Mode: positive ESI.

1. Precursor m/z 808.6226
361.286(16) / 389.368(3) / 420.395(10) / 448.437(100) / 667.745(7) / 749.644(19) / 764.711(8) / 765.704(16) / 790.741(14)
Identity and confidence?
The ion is C47H87NO7P+. A better scan would help confirm this. Observed at 64.1 min.

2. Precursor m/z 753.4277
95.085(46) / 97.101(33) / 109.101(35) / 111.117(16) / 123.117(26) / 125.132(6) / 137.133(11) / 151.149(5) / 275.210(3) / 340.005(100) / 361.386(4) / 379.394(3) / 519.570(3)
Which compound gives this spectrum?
Low-mass fragments fit 109.101 C8H13+, 97.101 C7H13+, 95.085 C7H11+. Observed at 64.1 min.

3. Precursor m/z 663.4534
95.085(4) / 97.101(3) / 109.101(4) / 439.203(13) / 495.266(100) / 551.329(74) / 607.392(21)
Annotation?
Mass differences fit C4H8 to 607.392. Likely Tris(2,4-di-tert-butylphenyl)phosphate, CC(C)(C)c1ccc(OP(=O)(Oc2ccc(C(C)(C)C)cc2C(C)(C)C)Oc2ccc(C(C)(C)C)cc2C(C)(C)C)c(C(C)(C)C)c1 or a close isomer (C42H63O4P, [M+H]+). Class: Organic phosphoric acids and derivatives. Observed at 64.5 min.
Ranked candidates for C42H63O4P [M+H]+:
  40% Tris(2,4-di-tert-butylphenyl)phosphate, CC(C)(C)c1ccc(OP(=O)(Oc2ccc(C(C)(C)C)cc2C(C)(C)C)Oc2ccc(C(C)(C)C)cc2C(C)(C)C)c(C(C)(C)C)c1
  4% tris(3,5-ditert-butylphenyl) phosphate, CC(C)(C)c1cc(OP(=O)(Oc2cc(C(C)(C)C)cc(C(C)(C)C)c2)Oc2cc(C(C)(C)C)cc(C(C)(C)C)c2)cc(C(C)(C)C)c1
  56% something else

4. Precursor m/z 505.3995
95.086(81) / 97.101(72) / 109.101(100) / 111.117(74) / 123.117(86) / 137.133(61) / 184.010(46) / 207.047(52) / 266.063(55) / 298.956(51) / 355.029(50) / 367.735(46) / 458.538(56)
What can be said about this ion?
Assigned ions: 123.117 C9H15+, 109.101 C8H13+. Best ion formula, uncertain: C30H53N2O4+. Observed at 64.7 min.

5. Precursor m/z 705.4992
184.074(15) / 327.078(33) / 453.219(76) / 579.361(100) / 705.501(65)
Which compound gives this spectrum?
Best ion formula, uncertain: C45H70O4P+. A better scan would help confirm this. Observed at 64.9 min.
Ranked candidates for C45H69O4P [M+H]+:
  5% tris(4-nonylphenyl) phosphate, CCCCCCCCCc1ccc(OP(=O)(Oc2ccc(CCCCCCCCC)cc2)Oc2ccc(CCCCCCCCC)cc2)cc1
  5% tris(2-nonylphenyl) phosphate, CCCCCCCCCc1ccccc1OP(=O)(Oc1ccccc1CCCCCCCCC)Oc1ccccc1CCCCCCCCC
  90% something else

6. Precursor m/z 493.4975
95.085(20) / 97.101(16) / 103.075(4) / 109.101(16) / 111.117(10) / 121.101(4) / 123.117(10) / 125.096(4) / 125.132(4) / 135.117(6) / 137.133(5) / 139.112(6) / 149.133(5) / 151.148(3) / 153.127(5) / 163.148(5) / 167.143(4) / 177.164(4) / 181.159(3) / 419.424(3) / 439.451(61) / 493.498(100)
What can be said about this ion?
Best ion formula, uncertain: C33H65O2+. A better scan would help confirm this. Observed at 64.9 min.

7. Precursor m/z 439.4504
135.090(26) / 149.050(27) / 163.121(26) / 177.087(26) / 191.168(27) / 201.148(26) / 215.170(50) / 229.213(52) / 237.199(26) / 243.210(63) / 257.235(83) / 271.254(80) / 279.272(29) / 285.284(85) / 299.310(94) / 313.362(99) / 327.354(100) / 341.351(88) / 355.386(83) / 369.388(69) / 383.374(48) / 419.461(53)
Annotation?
Best ion formula, uncertain: C29H59O2+. A better scan would help confirm this. Much of the strong signal is not assigned to this ion. Observed at 65.0 min.

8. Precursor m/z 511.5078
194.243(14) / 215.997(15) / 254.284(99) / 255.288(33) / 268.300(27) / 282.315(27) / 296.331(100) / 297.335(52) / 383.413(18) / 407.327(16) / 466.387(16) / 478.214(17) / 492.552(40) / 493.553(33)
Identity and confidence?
The ion is C33H67O3+. A better scan would help confirm this. Observed at 65.0 min.

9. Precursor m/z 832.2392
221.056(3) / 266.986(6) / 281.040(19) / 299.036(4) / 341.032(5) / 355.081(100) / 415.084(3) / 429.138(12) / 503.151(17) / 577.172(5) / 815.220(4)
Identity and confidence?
Reads as siloxane background ion. A better scan would help confirm this. Observed at 65.1 min.

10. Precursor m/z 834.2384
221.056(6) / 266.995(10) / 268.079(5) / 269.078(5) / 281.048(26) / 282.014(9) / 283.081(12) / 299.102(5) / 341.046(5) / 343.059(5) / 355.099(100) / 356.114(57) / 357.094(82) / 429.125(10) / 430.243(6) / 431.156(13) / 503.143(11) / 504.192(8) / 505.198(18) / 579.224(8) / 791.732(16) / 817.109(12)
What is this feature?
Reads as siloxane background ion. A better scan would help confirm this. Observed at 65.1 min.

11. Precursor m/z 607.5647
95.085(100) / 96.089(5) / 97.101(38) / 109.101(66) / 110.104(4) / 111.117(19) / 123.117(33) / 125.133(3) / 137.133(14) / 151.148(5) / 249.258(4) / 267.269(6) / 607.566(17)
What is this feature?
The ion is C39H75O4+. Class: Glycerolipids. Observed at 65.2 min.

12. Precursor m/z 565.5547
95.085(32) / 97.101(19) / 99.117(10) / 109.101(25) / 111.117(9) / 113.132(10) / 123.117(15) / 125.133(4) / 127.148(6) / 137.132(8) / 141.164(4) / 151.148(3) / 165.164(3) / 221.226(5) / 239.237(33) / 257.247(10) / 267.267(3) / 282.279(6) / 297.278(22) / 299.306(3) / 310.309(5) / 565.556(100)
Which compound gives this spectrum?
Best ion formula, uncertain: C37H73O3+. Another ion of the same compound would help confirm this. Observed at 65.2 min.

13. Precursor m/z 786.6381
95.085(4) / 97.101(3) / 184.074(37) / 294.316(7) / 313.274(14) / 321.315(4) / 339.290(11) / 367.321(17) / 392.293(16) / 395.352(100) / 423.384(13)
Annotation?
Fragment formulas: 423.384 C27H51O3+, 395.352 C25H47O3+, 392.293 C20H43NO4P+, 367.321 C23H43O3+, 313.274 C19H37O3+, 184.074 C5H15NO4P+. A weak lead: PE O-40:2, C45H88NO7P, [M+H]+. Observed at 65.2 min.

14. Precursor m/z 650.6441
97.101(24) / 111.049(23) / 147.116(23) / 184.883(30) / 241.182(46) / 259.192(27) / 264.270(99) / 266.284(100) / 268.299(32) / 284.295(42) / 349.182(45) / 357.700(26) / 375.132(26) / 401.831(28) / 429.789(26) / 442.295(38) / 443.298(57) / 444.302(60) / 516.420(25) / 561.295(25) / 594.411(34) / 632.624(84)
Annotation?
Likely the lipid Cer 42:1;O2 (C42H83NO3, [M+H]+). Observed at 65.7 min.

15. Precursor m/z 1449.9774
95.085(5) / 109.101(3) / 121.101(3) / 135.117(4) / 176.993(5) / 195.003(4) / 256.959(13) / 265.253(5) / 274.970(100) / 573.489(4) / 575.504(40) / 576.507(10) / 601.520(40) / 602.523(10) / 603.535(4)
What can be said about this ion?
Peaks explained: 274.970 C3H10NaO9P2+, 265.253 C18H33O+, 256.959 C3H8NaO8P2+, 176.993 C3H7NaO5P+, 95.085 C7H11+. Best ion formula, uncertain: C79H144NaO17P2+. Observed at 65.8 min.

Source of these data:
Source: Homo sapiens
Mass spectrometer: LTQ Orbitrap Velos
Study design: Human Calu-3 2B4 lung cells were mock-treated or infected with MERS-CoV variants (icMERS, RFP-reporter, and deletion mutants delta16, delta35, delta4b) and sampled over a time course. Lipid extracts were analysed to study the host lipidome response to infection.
Material: Calu-3 2B4 cells
Treatment: MERS-CoV delta4b mutant infection
Time: 3 hours
Method: lipidomics, positive mode
Study: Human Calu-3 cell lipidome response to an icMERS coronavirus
